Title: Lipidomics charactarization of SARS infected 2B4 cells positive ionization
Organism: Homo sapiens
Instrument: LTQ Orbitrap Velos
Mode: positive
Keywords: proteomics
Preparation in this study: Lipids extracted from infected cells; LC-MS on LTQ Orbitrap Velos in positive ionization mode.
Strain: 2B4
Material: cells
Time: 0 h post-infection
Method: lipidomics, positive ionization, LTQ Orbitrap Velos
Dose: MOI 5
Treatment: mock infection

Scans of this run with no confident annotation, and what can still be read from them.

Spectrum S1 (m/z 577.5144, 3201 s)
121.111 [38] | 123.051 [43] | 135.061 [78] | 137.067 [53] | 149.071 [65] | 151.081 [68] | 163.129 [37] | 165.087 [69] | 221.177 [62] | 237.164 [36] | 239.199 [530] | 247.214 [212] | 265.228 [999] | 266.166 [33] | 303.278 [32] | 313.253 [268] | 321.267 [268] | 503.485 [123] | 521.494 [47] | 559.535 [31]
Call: Composition C37H69O4+; not identified further. A better scan would help confirm this.

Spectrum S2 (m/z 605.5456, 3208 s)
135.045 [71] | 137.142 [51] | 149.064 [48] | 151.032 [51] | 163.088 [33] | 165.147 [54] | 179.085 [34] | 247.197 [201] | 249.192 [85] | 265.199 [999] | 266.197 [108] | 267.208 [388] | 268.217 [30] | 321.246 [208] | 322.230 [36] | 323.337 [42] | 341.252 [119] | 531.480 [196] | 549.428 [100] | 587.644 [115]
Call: Composition C39H73O4+; not identified further. A better scan would help confirm this.

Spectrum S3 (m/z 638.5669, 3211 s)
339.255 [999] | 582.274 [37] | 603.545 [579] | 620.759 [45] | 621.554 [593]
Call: Tentative composition C39H76NO5+. A better scan would help confirm this. Some main peaks are unassigned, so the spectrum may be mixed.

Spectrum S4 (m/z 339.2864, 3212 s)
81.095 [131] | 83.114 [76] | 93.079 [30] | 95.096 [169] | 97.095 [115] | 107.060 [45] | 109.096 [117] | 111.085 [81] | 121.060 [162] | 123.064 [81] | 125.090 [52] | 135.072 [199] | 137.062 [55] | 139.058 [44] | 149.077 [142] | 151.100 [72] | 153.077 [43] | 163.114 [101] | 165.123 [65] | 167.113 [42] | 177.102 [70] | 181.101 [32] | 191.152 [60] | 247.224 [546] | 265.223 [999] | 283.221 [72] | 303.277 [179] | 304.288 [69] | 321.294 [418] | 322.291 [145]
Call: Tentative composition C21H39O3+. A better scan would help confirm this. Some main peaks are unassigned, so the spectrum may be mixed.

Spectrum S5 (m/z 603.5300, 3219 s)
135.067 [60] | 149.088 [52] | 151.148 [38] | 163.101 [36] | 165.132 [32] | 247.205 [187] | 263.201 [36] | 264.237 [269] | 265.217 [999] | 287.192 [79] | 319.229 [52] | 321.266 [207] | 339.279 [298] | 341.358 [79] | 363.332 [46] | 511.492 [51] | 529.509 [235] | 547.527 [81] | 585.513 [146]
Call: Tentative composition C39H71O4+. A better scan would help confirm this.

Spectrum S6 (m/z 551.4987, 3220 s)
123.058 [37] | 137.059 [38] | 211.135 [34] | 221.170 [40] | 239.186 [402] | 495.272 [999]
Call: Composition C35H67O4+; not identified further. A better scan would help confirm this.

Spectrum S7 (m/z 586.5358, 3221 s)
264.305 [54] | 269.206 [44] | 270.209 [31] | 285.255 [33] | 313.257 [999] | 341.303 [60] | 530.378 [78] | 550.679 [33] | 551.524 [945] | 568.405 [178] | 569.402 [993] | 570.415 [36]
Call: Tentative composition C35H72NO5+. Some main peaks are unassigned, so the spectrum may be mixed.

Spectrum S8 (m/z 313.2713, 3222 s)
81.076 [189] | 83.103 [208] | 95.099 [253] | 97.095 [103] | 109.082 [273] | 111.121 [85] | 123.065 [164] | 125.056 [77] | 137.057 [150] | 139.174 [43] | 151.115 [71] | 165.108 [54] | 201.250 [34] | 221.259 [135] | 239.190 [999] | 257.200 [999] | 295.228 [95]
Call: Tentative composition C19H37O3+. A better scan would help confirm this. Some main peaks are unassigned, so the spectrum may be mixed.

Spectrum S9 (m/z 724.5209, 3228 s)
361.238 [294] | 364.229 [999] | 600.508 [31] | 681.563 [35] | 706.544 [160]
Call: Tentative composition C41H75NO7P+. Likely class: Glycerophospholipids. A better scan would help confirm this.
Peaks:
  361.238 C25H31NO+•

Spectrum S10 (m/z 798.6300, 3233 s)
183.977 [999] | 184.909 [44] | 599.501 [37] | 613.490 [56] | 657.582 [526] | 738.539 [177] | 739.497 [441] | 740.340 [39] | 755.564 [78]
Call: Tentative composition C46H89NO7P+. A better scan would help confirm this.

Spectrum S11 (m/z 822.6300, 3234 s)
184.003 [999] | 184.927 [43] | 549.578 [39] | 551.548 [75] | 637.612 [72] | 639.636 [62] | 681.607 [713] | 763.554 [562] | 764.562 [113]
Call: Composition C48H89NO7P+; not identified further. A better scan would help confirm this.

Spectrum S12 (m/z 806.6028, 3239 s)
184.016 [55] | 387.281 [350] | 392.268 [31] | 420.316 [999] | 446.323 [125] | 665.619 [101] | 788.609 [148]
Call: Tentative composition C47H85NO7P+. A better scan would help confirm this.

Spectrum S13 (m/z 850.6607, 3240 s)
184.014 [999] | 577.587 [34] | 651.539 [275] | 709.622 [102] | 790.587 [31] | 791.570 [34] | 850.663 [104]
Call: A weak lead: PC 42:3, C50H94NO8P, [M+H-H2O]+. A better scan would help confirm this.
Peaks:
  709.622 C44H86O4P+ (C6H7NO3 lost)
  850.663 C50H93NO7P+ precursor

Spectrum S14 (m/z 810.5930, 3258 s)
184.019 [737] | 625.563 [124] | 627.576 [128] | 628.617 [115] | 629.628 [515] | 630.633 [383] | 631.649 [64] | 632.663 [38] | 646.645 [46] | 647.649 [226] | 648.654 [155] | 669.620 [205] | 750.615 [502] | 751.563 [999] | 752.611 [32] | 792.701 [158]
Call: Tentative composition C46H85NO8P+. A better scan would help confirm this.

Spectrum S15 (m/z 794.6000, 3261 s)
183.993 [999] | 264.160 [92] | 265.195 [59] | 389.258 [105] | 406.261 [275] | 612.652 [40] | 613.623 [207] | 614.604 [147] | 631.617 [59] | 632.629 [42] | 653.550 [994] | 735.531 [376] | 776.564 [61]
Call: Likely formula C46H84NO7P ([M+H]+, ion C46H85NO7P+). Likely class: Glycerophospholipids. A better scan would help confirm this.
Peaks:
  613.623 C43H81O+ (C3H4NO6P lost)
  614.604 C38H80NO4+ (C8H5O3P lost)
  632.629 C42H82NO2+ (C4H3O5P lost)

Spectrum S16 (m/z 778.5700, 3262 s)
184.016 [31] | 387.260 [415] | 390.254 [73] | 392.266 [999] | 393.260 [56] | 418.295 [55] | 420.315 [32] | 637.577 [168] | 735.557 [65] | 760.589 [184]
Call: Composition C45H81NO7P+; not identified further. Likely class: Glycerophospholipids. A better scan would help confirm this.
